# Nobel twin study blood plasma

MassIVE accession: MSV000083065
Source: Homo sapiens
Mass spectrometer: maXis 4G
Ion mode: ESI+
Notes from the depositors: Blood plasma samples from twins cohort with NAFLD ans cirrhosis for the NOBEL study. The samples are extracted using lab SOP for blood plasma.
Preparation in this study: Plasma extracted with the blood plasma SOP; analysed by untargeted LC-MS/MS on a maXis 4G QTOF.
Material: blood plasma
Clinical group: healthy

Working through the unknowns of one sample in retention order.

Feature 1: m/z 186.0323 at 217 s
strong (>30%): 140.026 [C7H7ClN+] 186.033 [precursor]
medium (5-30%): 141.030 142.024
Assignment: Tentatively 2-(4-chloroanilino)acetic acid, O=C(O)CNc1ccc(Cl)cc1 or a related isomer (C8H8ClNO2, [M+H]+). Class: Carboxylic acids and derivatives.
Candidates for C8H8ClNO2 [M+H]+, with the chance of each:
2-(4-chloroanilino)acetic acid, O=C(O)CNc1ccc(Cl)cc1, p=0.40
none of these, p=0.60

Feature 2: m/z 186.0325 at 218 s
strong (>30%): 140.027 [C7H7ClN+] 186.033 [precursor]
medium (5-30%): 141.030 142.023
Assignment: Tentatively 2-(4-chloroanilino)acetic acid, O=C(O)CNc1ccc(Cl)cc1 or a related isomer (C8H8ClNO2, [M+H]+). Class: Carboxylic acids and derivatives.
Candidates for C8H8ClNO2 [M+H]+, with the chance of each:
2-(4-chloroanilino)acetic acid, O=C(O)CNc1ccc(Cl)cc1, p=0.40
none of these, p=0.60

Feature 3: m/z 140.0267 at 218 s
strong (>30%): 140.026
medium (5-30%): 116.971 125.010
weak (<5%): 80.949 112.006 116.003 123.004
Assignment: Ion formula C7H7ClN+; adduct and structure open. May be an in-source fragment.

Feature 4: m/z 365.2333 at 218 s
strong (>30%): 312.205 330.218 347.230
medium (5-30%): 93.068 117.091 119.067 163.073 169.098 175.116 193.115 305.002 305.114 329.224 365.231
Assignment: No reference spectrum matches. No formula scored well.

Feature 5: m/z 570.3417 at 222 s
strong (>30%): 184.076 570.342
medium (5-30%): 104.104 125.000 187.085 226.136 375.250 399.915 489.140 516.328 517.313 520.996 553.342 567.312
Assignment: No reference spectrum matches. No formula scored well.

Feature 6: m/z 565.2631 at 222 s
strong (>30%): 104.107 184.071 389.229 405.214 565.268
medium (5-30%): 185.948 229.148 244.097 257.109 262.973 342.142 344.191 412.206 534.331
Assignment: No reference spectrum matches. No formula scored well. Neutral losses: C6H8O6 to 389.229. Fragments with one fitting formula: 104.107 C5H14NO+.

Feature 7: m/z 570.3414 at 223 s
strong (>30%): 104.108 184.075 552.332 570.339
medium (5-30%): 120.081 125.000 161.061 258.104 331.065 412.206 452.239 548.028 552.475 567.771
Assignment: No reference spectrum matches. No formula scored well. Neutral losses: H2O to 552.332. Fragments with one fitting formula: 120.081 C8H10N+.

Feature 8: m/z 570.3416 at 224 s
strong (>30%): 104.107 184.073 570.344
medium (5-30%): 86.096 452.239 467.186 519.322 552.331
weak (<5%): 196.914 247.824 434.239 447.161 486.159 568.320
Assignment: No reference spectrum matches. No formula scored well. Neutral losses: H2O to 552.331. Fragments with one fitting formula: 104.107 C5H14NO+, 86.096 C5H12N+.

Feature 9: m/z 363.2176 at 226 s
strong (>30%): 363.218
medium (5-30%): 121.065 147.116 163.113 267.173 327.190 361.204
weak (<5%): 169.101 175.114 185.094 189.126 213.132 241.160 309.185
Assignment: Tentatively Hydrocortisone, CC12CCC(=O)C=C1CCC1C2C(O)CC2(C)C1CCC2(O)C(=O)CO or a related isomer (C21H30O5, [M+H]+).

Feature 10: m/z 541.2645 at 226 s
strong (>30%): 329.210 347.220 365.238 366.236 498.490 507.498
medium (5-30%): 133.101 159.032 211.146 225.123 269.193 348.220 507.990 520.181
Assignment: Ion formula probably C27H41O11+. This scan alone may not settle the call.

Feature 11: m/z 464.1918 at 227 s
strong (>30%): 203.070 [C12H11O3+] 288.158
medium (5-30%): 112.077 [C6H10NO+] 197.131 204.074 253.196 [C19H25+] 271.205 [C19H27O+] 272.213 289.156 290.181 447.239 448.239 449.254 462.205
Assignment: Ion formula probably C23H30NO9+. This scan alone may not settle the call.

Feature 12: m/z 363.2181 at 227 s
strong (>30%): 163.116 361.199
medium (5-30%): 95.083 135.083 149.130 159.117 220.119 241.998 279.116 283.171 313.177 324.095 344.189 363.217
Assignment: Ion formula C21H31O5+; adduct and structure open. This scan alone may not settle the call.

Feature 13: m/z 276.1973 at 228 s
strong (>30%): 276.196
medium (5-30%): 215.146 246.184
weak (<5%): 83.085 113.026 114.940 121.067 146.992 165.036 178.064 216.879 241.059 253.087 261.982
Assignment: Ion formula C17H26NO2+; adduct and structure open. This scan alone may not settle the call.

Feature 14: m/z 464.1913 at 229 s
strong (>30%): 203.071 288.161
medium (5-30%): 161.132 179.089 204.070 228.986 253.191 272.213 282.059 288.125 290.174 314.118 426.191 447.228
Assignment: Ion formula probably C23H30NO9+. This scan alone may not settle the call.

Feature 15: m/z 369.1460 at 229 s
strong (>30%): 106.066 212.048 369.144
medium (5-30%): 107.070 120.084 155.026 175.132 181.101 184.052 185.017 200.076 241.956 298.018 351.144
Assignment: Ion formula probably C20H21N2O5+.

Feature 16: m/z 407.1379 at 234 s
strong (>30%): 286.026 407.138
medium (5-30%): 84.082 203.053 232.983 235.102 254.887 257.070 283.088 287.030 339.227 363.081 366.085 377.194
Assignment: Ion formula probably C20H24ClN2O5+. Some main peaks are unassigned, so the spectrum may be mixed.

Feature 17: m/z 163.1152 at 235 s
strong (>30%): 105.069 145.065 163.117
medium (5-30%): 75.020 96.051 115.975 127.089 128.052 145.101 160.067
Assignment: Ion formula probably C8H19OS+. This scan alone may not settle the call. Some main peaks are unassigned, so the spectrum may be mixed.

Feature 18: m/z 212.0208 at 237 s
strong (>30%): 167.994 [C7H6NS2+] 212.021 [precursor]
medium (5-30%): 124.021 [C6H6NS+] 165.978 [C7H4NS2+] 168.996 169.989 194.013
weak (<5%): 99.005 101.037 122.001 135.013 151.041 166.981 195.014
Assignment: Tentatively 2-(1,3-benzothiazol-2-ylsulfanyl)ethanol, OCCSc1nc2ccccc2s1 (C9H9NOS2, [M+H]+). Class: Benzothiazoles. This scan alone may not settle the call.
Candidates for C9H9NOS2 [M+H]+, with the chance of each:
2-(1,3-benzothiazol-2-ylsulfanyl)ethanol, OCCSc1nc2ccccc2s1, p=0.56
none of these, p=0.44

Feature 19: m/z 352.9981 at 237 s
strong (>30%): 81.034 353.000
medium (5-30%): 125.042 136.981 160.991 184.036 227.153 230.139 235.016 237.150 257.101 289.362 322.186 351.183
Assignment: Ion formula probably C12H11ClN2NaO5S+. Some main peaks are unassigned, so the spectrum may be mixed.

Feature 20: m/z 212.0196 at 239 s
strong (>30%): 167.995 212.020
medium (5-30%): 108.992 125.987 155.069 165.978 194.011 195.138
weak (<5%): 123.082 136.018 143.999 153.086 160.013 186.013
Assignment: Ion formula C9H10NOS2+; adduct and structure open. This scan alone may not settle the call.

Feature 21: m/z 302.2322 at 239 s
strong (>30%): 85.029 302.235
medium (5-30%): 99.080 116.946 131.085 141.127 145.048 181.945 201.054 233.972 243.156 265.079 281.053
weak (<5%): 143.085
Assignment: Ion formula probably C16H32NO4+.

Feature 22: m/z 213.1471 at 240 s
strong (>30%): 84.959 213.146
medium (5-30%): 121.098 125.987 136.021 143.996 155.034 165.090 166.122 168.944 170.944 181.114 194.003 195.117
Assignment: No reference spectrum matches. No formula scored well.

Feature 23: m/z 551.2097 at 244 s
strong (>30%): 375.178 [C19H28NaO6+] 551.209 [precursor]
medium (5-30%): 376.181 498.496 526.995
weak (<5%): 133.970 227.918 300.140 315.081 377.188 455.294 527.495 549.185 549.301
Assignment: Ion formula probably C25H36NaO12+. This scan alone may not settle the call.

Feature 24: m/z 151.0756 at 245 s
strong (>30%): 107.087 [C8H11+] 151.076 [precursor]
medium (5-30%): 91.059 93.038 97.015 107.030 108.089 110.077 115.037 119.061 124.017 125.058 131.934 134.074 [C9H10O+•]
Assignment: Ion C9H11O2+, likely [M+H]+ of C9H10O2; structure open.
Candidates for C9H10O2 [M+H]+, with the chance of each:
Hydrocinnamic acid, O=C(O)CCc1ccccc1, p=0.24
3,5-dimethylbenzoic acid, Cc1cc(C)cc(C(=O)O)c1, p=0.05
3,4-Dimethylbenzoic acid, Cc1ccc(C(=O)O)cc1C, p=0.03
none of these, p=0.68

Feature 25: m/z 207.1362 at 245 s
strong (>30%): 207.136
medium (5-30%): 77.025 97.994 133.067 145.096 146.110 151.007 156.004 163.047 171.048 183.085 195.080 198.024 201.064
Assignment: Ion formula probably C11H20NaO2+. This ion alone may not settle the call. Some main peaks are unassigned, so the spectrum may be mixed.

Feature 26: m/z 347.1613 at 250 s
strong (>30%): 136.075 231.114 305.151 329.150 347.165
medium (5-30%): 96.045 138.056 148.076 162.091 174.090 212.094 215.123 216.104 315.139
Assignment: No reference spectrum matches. Candidate ion formulas, none certain: C18H23N2O5+ 0.84. Top candidate: [M+H]+ of C18H22N2O5. If C18H23N2O5+: fragment formulas: 329.150 C18H21N2O4+, 305.151 C16H21N2O4+, 231.114 C13H15N2O2+, 162.091 C10H12NO+, 148.076 C9H10NO+, 138.056 C7H8NO2+, 136.075 C8H10NO+, 96.045 C5H6NO+. Neutral losses: H2O to 329.150, C2H2O to 305.151.

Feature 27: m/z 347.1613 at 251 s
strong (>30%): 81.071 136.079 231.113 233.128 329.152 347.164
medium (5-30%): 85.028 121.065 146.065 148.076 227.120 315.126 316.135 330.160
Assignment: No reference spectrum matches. No formula scored well. Neutral losses: H2O to 329.152. Fragments with one fitting formula: 85.028 C4H5O2+, 81.071 C6H9+.

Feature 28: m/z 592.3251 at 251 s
strong (>30%): 104.109 184.074 [C5H15NO4P+]
medium (5-30%): 124.999 [C2H6O4P+] 179.129 [C8H19O4+] 226.977 292.196 333.256 [C18H38O3P+] 464.983 474.061 526.512 574.315 [C28H49NO9P+] 575.314 590.305 592.319
Assignment: Ion C28H51NO10P+, likely [M+H]+ of C28H50NO10P; structure open.
Candidates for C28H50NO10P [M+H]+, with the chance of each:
2-(prostaglandin H2)-glycero-3-phosphocholine, CCCCCC(O)C=CC1C2CC(OO2)C1CC=CCCCC(=O)OC(CO)COP(=O)([O-])OCC[N+](C)(C)C, p=0.37
2-(prostaglandin E2)-glycero-3-phosphocholine, CCCCCC(O)C=CC1C(O)CC(=O)C1CC=CCCCC(=O)OC(CO)COP(=O)([O-])OCC[N+](C)(C)C, p=0.32
none of these, p=0.31

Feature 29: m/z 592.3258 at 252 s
strong (>30%): 184.073 [C5H15NO4P+]
medium (5-30%): 104.105 125.001 [C2H6O4P+] 141.108 207.074 282.941 288.882 341.254 367.033 406.202 [C18H33NO7P+] 471.170 475.135 578.359 592.317
Assignment: Ion C28H51NO10P+, likely [M+H]+ of C28H50NO10P; structure open. Class: Fatty Acyls.
Candidates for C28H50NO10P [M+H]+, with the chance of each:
2-(prostaglandin H2)-glycero-3-phosphocholine, CCCCCC(O)C=CC1C2CC(OO2)C1CC=CCCCC(=O)OC(CO)COP(=O)([O-])OCC[N+](C)(C)C, p=0.39
2-(prostaglandin E2)-glycero-3-phosphocholine, CCCCCC(O)C=CC1C(O)CC(=O)C1CC=CCCCC(=O)OC(CO)COP(=O)([O-])OCC[N+](C)(C)C, p=0.32
none of these, p=0.29
